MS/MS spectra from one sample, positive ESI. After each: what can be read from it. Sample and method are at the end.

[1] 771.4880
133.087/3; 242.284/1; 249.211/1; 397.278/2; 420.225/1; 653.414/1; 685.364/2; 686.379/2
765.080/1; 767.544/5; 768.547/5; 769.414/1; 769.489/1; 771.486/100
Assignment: Tentative composition C39H72NaO13+. A better scan would help confirm this. It comes off at 380 s.

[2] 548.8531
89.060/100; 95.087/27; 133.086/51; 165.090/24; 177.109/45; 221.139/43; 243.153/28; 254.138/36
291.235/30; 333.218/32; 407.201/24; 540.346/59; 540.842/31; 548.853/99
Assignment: Fragments with one fitting formula: 133.086 C6H13O3+, 89.060 C4H9O2+. It comes off at 377 s.

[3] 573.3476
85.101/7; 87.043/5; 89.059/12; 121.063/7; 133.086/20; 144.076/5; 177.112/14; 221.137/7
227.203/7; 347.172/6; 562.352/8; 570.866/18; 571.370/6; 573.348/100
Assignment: Tentative composition C26H53O13+. It comes off at 377 s.

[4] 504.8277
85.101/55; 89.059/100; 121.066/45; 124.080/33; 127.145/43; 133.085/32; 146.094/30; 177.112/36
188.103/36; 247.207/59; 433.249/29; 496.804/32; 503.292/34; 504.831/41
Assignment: Fragments with one fitting formula: 89.059 C4H9O2+, 85.101 C6H13+. It comes off at 377 s.

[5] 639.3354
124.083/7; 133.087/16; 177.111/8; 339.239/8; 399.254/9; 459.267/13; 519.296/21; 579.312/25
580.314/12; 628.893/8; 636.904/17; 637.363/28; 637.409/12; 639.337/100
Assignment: Tentative composition C31H52NaO12+. A better scan would help confirm this. It comes off at 379 s.

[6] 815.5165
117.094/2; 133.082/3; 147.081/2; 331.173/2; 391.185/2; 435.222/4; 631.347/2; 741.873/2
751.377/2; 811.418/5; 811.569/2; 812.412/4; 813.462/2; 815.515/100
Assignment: Tentative composition C41H76NaO14+. Another ion of the same compound would help confirm this. It comes off at 380 s.

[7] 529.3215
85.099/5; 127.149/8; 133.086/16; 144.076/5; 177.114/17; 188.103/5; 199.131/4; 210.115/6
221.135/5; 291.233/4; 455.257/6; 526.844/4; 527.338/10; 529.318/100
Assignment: Fragments with one fitting formula: 144.076 C5H10N3O2+, 133.086 C6H13O3+. It comes off at 377 s.

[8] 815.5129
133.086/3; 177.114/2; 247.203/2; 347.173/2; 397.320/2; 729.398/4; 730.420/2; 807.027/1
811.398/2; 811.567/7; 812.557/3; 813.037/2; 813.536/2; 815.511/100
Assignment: Tentative composition C41H76NaO14+. Another ion of the same compound would help confirm this. It comes off at 379 s.

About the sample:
Source: Homo sapiens
Instrument: maXis
Study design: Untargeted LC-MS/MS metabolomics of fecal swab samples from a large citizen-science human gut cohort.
Material: feces
Extract: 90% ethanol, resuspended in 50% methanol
Clinical group: unhealthy (not otherwise specified)
Title: AmericanGut3K dataset
Tags: Fecal
